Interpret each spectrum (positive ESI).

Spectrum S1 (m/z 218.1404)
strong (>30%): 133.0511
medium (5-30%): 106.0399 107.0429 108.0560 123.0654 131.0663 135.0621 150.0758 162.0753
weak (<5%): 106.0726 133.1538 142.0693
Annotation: Likely formula C11H15N5 ([M+H]+, ion C11H16N5+). This scan alone may not settle the call. tR 1.9 min.
Annotated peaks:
106.0399 C5H4N3+ (loss of C6H12N2)
108.0560 C5H6N3+ (loss of C6H10N2)
123.0654 C5H7N4+ (loss of C6H9N)
133.0511 C6H5N4+ (loss of C5H11N)
Ranked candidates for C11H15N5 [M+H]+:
9-methyl-N-(3-methylbut-2-enyl)purin-6-amine, CC(C)=CCNc1ncnc2c1ncn2C 0.45
CC(C)=CCNc1ncnc2c1cnn2C 0.06
7-methyl-N-(3-methylbut-2-enyl)purin-6-amine, CC(C)=CCNc1ncnc2ncn(C)c12 0.06
none of these 0.43

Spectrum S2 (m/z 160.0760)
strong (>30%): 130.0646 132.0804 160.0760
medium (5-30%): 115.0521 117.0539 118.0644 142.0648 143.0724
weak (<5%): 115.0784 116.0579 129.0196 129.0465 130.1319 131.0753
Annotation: Tentatively quinolin-4-ylmethanol, OCc1ccnc2ccccc12 (C10H9NO, [M+H]+). tR 0.4 min.
Annotated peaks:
118.0644 C8H8N+ (loss of C2H2O)
130.0646 C9H8N+ (loss of CH2O)
132.0804 C9H10N+ (loss of CO)
142.0648 C10H8N+ (loss of H2O)
143.0724 C10H9N+•
160.0760 C10H10NO+ (precursor)
Ranked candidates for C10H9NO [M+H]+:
quinolin-4-ylmethanol, OCc1ccnc2ccccc12 0.59
none of these 0.41

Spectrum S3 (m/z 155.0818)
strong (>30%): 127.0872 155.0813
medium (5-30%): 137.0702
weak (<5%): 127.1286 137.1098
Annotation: Likely formula C7H10N2O2 ([M+H]+, ion C7H11N2O2+). tR 0.5 min.
Annotated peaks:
127.0872 C6H11N2O+ (loss of CO)
137.0702 C7H9N2O+ (loss of H2O)
155.0813 C7H11N2O2+ (precursor)
Ranked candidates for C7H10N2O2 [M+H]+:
3-ethylidene-6-methylpiperazine-2,5-dione, CC=C1NC(=O)C(C)NC1=O 0.07
3-ethenyl-6-methylpiperazine-2,5-dione, C=CC1NC(=O)C(C)NC1=O 0.05
2-acetyl-1,4,5,6-tetrahydropyrimidine-5-carbaldehyde, CC(=O)C1=NCC(C=O)CN1 0.04
none of these 0.84

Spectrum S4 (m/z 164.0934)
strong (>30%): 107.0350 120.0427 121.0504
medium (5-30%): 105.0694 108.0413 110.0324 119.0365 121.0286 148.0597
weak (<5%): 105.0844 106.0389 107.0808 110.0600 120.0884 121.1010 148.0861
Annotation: Tentatively 6-dimethylaminopurine, CN(C)c1ncnc2nc[nH]c12 (C7H9N5, [M+H]+). This scan alone may not settle the call. tR 0.5 min.
Annotated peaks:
106.0389 C5H4N3+ (loss of C2H6N2)
107.0350 C4H3N4+ (loss of C3H7N)
120.0427 C5H4N4+•
121.0504 C5H5N4+ (loss of C2H5N)
Ranked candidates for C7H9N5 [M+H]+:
6-dimethylaminopurine, CN(C)c1ncnc2nc[nH]c12 0.62
none of these 0.38

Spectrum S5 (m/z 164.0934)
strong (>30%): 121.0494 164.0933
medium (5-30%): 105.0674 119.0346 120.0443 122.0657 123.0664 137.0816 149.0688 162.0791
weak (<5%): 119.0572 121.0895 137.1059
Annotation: The ion is C7H10N5+. This scan alone may not settle the call. tR 0.6 min.

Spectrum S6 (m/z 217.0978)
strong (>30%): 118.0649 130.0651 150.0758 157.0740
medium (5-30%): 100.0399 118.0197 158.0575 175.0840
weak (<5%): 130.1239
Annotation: Tentatively N-Acetyl-beta-oxotryptamine, CC(=O)NCC(=O)c1c[nH]c2ccccc12 (C12H12N2O2, [M+H]+). tR 2.0 min.
Annotated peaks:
100.0399 C4H6NO2+ (loss of C8H7N)
118.0649 C8H8N+ (loss of C4H5NO2)
130.0651 C9H8N+ (loss of C3H5NO2)
Ranked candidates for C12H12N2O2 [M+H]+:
N-Acetyl-beta-oxotryptamine, CC(=O)NCC(=O)c1c[nH]c2ccccc12 0.60
none of these 0.40

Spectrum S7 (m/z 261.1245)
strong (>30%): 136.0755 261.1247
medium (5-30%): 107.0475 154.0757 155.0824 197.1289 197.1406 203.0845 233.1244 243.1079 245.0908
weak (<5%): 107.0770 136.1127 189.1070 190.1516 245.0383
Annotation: Tentatively cyclo(tyrosyl-prolyl), O=C1NC(Cc2ccc(O)cc2)C(=O)N2CCCC12 or a related isomer (C14H16N2O3, [M+H]+). tR 1.4 min.

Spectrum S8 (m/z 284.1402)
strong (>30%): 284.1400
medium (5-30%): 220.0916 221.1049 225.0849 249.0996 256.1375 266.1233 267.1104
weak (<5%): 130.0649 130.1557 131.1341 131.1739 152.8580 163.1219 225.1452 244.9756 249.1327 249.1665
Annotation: Likely formula C16H17N3O2 ([M+H]+, ion C16H18N3O2+). tR 1.8 min.

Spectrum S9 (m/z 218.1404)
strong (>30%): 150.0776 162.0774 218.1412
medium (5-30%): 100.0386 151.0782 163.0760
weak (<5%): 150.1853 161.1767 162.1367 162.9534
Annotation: Likely formula C11H15N5 ([M+H]+, ion C11H16N5+). This scan alone may not settle the call. tR 2.0 min.
Annotated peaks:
150.0776 C6H8N5+ (loss of C5H8)
162.0774 C7H8N5+ (loss of C4H8)
218.1412 C11H16N5+ (precursor)
Ranked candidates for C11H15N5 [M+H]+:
9-methyl-N-(3-methylbut-2-enyl)purin-6-amine, CC(C)=CCNc1ncnc2c1ncn2C 0.34
CC(C)=CCNc1ncnc2c1cnn2C 0.16
N-methyl-N-(3-methylbut-2-enyl)-7H-purin-6-amine, CC(C)=CCN(C)c1ncnc2nc[nH]c12 0.03
7-methyl-N-(3-methylbut-2-enyl)purin-6-amine, CC(C)=CCNc1ncnc2ncn(C)c12 0.03
none of these 0.44

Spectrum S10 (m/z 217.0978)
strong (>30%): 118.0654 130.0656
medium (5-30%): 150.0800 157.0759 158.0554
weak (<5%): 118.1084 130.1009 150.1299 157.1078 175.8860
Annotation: Likely formula C12H12N2O2 ([M+H]+, ion C12H13N2O2+). tR 2.0 min.
Annotated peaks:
118.0654 C8H8N+ (loss of C4H5NO2)
130.0656 C9H8N+ (loss of C3H5NO2)
157.0759 C10H9N2+ (loss of C2H4O2)

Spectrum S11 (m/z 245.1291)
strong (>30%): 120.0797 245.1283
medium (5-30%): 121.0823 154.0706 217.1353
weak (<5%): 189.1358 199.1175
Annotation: Likely formula C14H16N2O2 ([M+H]+, ion C14H17N2O2+). This scan alone may not settle the call. tR 1.9 min.
Annotated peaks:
120.0797 C8H10N+ (loss of C6H7NO2)
245.1283 C14H17N2O2+ (precursor)
Ranked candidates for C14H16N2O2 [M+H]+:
cyclo(L-Phe-D-Pro), O=C1NC(Cc2ccccc2)C(=O)N2CCCC12 0.47
none of these 0.53

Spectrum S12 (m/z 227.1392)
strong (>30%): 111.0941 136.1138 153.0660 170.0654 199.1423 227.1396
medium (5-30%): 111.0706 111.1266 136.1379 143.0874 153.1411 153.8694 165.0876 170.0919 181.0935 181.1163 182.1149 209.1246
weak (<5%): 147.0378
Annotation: Likely formula C11H18N2O3 ([M+H]+, ion C11H19N2O3+). Some main peaks are unassigned, so the spectrum may be mixed. tR 1.5 min.

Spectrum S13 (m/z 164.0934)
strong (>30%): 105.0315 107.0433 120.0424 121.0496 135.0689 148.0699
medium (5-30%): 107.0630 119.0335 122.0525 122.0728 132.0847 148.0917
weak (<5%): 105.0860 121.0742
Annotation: [M+H]+ of C7H9N5, probably 6-dimethylaminopurine, CN(C)c1ncnc2nc[nH]c12. Some main peaks are unassigned, so the spectrum may be mixed. tR 0.6 min.

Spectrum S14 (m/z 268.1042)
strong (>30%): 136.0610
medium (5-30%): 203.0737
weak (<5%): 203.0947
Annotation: Best ion formula, uncertain: C10H14N5O4+. tR 0.5 min.
Annotated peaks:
136.0610 C5H6N5+ (loss of C5H8O4)
Ranked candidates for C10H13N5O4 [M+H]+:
2-(6-aminopurin-9-yl)-5-methoxyoxolane-3,4-diol, COC1OC(n2cnc3c(N)ncnc32)C(O)C1O 0.14
Adenosine, Nc1ncnc2c1ncn2C1OC(CO)C(O)C1O 0.07
2-(hydroxymethyl)-5-(2-imino-1H-purin-9-yl)oxolane-3,4-diol, N=c1nc2c(c[nH]1)ncn2C1OC(CO)C(O)C1O 0.06
none of these 0.73

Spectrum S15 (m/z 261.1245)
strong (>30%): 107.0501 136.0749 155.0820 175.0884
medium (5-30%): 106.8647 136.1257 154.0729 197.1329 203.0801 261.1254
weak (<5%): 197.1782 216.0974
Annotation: Tentatively cyclo(tyrosyl-prolyl), O=C1NC(Cc2ccc(O)cc2)C(=O)N2CCCC12 or a related isomer (C14H16N2O3, [M+H]+). tR 1.4 min.
Annotated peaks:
107.0501 C7H7O+ (loss of C7H10N2O2)
136.0749 C8H10NO+ (loss of C6H7NO2)
154.0729 C7H10N2O2+•
155.0820 C7H11N2O2+ (loss of C7H6O)
203.0801 C11H11N2O2+ (loss of C3H6O)
261.1254 C14H17N2O3+ (precursor)
Ranked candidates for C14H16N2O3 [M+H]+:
cyclo(tyrosyl-prolyl), O=C1NC(Cc2ccc(O)cc2)C(=O)N2CCCC12 0.39
none of these 0.61

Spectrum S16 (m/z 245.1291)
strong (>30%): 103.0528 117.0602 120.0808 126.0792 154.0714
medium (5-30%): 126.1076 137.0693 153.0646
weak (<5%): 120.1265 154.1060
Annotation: Likely formula C14H16N2O2 ([M+H]+, ion C14H17N2O2+). This scan alone may not settle the call. tR 1.9 min.
Annotated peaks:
103.0528 C8H7+ (loss of C6H10N2O2)
120.0808 C8H10N+ (loss of C6H7NO2)
153.0646 C7H9N2O2+ (loss of C7H8)
Ranked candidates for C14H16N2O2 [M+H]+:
cyclo(L-Phe-D-Pro), O=C1NC(Cc2ccccc2)C(=O)N2CCCC12 0.47
none of these 0.53

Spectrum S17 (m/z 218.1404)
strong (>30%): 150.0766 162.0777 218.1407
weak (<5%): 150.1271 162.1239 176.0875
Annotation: Tentatively 9-methyl-N-(3-methylbut-2-enyl)purin-6-amine, CC(C)=CCNc1ncnc2c1ncn2C (C11H15N5, [M+H]+). tR 2.0 min.
Annotated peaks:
150.0766 C6H8N5+ (loss of C5H8)
162.0777 C7H8N5+ (loss of C4H8)
218.1407 C11H16N5+ (precursor)
Ranked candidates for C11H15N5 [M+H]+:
9-methyl-N-(3-methylbut-2-enyl)purin-6-amine, CC(C)=CCNc1ncnc2c1ncn2C 0.51
CC(C)=CCNc1ncnc2c1cnn2C 0.07
7-methyl-N-(3-methylbut-2-enyl)purin-6-amine, CC(C)=CCNc1ncnc2ncn(C)c12 0.07
none of these 0.35

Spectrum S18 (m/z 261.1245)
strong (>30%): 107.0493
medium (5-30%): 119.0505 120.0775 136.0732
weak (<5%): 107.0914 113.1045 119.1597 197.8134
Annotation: Likely cyclo(tyrosyl-prolyl), O=C1NC(Cc2ccc(O)cc2)C(=O)N2CCCC12 or a close isomer (C14H16N2O3, [M+H]+). This scan alone may not settle the call. tR 1.4 min.
Annotated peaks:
107.0493 C7H7O+ (loss of C7H10N2O2)
Ranked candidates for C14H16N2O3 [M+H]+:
cyclo(tyrosyl-prolyl), O=C1NC(Cc2ccc(O)cc2)C(=O)N2CCCC12 0.82
none of these 0.18

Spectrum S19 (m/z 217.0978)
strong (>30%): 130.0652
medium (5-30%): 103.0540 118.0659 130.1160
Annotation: Likely formula C12H12N2O2 ([M+H]+, ion C12H13N2O2+). tR 2.0 min.
Annotated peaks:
103.0540 C8H7+ (loss of C4H6N2O2)
118.0659 C8H8N+ (loss of C4H5NO2)
130.0652 C9H8N+ (loss of C3H5NO2)

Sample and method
Species: Salinispora pacifica
MS platform: 6520 Quadrupole Time-of-Flight LC/MS
Sample: extract: ethyl acetate; medium: A1 medium; time: day 7; setting: isolation site: Hawaii; strain: CNT_855
Project: Salinispora chemotyping project
